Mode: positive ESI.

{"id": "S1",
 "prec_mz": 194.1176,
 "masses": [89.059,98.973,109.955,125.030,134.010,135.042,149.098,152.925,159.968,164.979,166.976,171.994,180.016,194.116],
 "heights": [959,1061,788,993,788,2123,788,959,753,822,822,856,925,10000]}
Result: Tentative composition C11H16NO2+. Observed at 333 s.

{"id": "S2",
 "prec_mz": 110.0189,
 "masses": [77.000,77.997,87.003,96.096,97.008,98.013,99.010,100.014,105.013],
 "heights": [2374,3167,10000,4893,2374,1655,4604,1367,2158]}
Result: Reads as magnesium adduct ion (MgC2H7O2Na+). This scan alone may not settle the call. Estimated probability 0.80. Observed at 334 s.

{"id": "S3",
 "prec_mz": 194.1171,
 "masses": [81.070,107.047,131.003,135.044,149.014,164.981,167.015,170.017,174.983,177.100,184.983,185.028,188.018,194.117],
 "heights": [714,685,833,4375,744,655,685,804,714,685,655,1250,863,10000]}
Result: Tentative composition C11H16NO2+. Observed at 335 s.

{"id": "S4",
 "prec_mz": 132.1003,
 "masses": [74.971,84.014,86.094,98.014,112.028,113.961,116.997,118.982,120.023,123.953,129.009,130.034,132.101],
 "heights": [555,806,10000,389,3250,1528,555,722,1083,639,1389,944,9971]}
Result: Tentative composition C6H14NO2+. This scan alone may not settle the call. Observed at 336 s.

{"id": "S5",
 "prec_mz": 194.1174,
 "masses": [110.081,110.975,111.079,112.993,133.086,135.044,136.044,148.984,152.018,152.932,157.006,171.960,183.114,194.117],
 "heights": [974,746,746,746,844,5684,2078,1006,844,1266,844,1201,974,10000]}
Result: Tentative composition C11H16NO2+. Observed at 336 s.

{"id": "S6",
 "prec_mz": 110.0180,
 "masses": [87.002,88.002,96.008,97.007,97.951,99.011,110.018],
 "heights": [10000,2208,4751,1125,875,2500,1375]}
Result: Reads as magnesium adduct ion (MgC2H7O2Na+). Estimated probability 0.81. Observed at 337 s.

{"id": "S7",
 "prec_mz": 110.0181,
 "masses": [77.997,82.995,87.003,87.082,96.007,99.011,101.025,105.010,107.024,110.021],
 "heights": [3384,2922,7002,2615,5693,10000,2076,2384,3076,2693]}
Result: Reads as magnesium adduct ion (MgC2H7O2Na+). Estimated probability 0.81. Observed at 337 s.

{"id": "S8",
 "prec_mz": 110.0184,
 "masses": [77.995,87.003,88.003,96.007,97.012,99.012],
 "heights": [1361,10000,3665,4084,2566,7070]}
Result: Reads as magnesium adduct ion (MgC2H7O2Na+). Estimated probability 0.81. Observed at 339 s.

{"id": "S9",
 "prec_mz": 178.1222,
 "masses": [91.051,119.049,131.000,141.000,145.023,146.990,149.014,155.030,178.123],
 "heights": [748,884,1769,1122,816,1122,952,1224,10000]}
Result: Tentative composition C11H16NO+. This scan alone may not settle the call. Observed at 343 s.

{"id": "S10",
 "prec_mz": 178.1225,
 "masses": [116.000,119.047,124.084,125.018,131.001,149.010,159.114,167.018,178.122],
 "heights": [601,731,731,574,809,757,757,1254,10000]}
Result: Tentative composition C11H16NO+. This scan alone may not settle the call. Observed at 344 s.

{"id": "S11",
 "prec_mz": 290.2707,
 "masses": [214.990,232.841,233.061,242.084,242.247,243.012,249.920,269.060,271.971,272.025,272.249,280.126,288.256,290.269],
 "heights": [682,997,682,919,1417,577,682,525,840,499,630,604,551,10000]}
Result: Tentative composition C16H36NO3+. This scan alone may not settle the call. Observed at 349 s.

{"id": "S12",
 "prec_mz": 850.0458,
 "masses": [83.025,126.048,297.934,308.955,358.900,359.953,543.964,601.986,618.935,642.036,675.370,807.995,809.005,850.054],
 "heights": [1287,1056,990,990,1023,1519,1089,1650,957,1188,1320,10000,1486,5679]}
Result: Mass differences fit C3H6 to 807.995. No formula scored well. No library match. Observed at 358 s.

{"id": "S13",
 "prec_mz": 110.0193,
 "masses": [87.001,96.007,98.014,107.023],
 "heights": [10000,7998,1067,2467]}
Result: Reads as magnesium adduct ion (MgC2H7O2Na+). This scan alone may not settle the call. Estimated probability 0.80. Observed at 360 s.

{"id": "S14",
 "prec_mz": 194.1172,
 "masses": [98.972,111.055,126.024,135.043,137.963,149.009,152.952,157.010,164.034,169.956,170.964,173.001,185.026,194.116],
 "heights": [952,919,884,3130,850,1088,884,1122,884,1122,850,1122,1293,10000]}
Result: Tentative composition C11H16NO2+. This scan alone may not settle the call. Observed at 364 s.

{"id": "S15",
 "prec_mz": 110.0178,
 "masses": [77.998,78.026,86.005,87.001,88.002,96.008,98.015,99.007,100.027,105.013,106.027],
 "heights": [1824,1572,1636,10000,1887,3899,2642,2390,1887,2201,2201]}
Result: Reads as magnesium adduct ion (MgC2H7O2Na+). Estimated probability 0.81. Observed at 368 s.

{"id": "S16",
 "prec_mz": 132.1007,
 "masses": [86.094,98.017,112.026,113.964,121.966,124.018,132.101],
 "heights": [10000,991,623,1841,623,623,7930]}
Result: Tentative composition C6H14NO2+. This scan alone may not settle the call. Observed at 372 s.

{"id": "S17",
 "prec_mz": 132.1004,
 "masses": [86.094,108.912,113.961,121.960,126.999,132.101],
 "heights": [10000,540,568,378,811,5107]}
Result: Tentative composition C6H14NO2+. This scan alone may not settle the call. Observed at 373 s.

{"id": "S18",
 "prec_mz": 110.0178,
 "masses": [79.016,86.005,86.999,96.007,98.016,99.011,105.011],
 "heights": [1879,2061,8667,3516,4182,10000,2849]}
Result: Reads as magnesium adduct ion (MgC2H7O2Na+). Estimated probability 0.81. Observed at 373 s.

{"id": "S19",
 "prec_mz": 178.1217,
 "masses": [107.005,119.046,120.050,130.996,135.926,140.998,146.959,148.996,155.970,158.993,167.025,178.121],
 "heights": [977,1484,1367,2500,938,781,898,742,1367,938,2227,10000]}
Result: Tentative composition C11H16NO+. This scan alone may not settle the call. Observed at 377 s.

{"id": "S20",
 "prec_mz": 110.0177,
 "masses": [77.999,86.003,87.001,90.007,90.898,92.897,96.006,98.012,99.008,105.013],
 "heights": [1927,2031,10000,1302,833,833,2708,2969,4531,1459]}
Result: Reads as magnesium adduct ion (MgC2H7O2Na+). Estimated probability 0.81. Observed at 378 s.

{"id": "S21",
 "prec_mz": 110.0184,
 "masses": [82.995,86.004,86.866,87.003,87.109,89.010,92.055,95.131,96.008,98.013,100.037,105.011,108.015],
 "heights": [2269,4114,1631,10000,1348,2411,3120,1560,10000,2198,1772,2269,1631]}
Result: Reads as magnesium adduct ion (MgC2H7O2Na+). This scan alone may not settle the call. Estimated probability 0.80. Observed at 379 s.

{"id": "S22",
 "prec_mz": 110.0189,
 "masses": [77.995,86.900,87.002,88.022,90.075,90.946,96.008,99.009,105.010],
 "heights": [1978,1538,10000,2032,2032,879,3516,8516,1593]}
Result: Reads as magnesium adduct ion (MgC2H7O2Na+). Estimated probability 0.81. Observed at 380 s.

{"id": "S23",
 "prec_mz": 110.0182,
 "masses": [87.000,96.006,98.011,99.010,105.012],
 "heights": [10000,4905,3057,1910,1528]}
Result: Reads as magnesium adduct ion (MgC2H7O2Na+). Estimated probability 0.81. Observed at 382 s.

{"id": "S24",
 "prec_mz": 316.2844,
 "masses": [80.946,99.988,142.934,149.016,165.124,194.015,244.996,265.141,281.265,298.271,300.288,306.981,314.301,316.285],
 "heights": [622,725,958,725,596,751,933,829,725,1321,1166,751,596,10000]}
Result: Tentative composition C18H38NO3+. Observed at 382 s.

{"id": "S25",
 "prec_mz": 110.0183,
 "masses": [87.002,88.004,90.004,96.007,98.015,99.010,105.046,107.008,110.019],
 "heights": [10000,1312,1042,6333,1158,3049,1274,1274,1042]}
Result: Reads as magnesium adduct ion (MgC2H7O2Na+). Estimated probability 0.81. Observed at 383 s.

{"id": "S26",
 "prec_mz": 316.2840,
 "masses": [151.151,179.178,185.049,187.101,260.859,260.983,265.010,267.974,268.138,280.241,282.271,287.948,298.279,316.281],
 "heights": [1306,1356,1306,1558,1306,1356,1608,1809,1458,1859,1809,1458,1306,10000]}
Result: Tentative composition C18H38NO3+. Some main peaks are unassigned, so the spectrum may be mixed. Observed at 385 s.

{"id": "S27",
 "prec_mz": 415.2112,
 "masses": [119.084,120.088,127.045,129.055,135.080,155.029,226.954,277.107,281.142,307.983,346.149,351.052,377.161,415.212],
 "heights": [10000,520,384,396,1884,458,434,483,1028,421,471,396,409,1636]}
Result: Tentative composition C24H31O6+. Some main peaks are unassigned, so the spectrum may be mixed. Observed at 391 s.

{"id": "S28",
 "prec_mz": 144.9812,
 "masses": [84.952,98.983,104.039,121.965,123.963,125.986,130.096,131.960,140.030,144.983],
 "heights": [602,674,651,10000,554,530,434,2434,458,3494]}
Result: Reads as inorganic or metal-containing ion. Estimated probability 0.80. Observed at 393 s.

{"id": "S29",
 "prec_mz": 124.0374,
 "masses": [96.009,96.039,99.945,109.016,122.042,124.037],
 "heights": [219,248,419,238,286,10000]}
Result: Reads as inorganic or metal-containing ion. This scan alone may not settle the call. Estimated probability 0.64. Observed at 397 s.

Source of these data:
Species: Mus musculus
Mass spectrometer: maXis
Preparation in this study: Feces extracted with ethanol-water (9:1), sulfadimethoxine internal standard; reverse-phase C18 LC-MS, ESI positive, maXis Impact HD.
Antibiotics: none
Genotype: Iga knockout
Health: NASH, no IgA
Extract: ethanol-water (9:1)
Treatment: normal chow diet
Time: 6 months
Method: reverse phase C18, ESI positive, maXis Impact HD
Material: feces
Strain: C57Bl/6
Project: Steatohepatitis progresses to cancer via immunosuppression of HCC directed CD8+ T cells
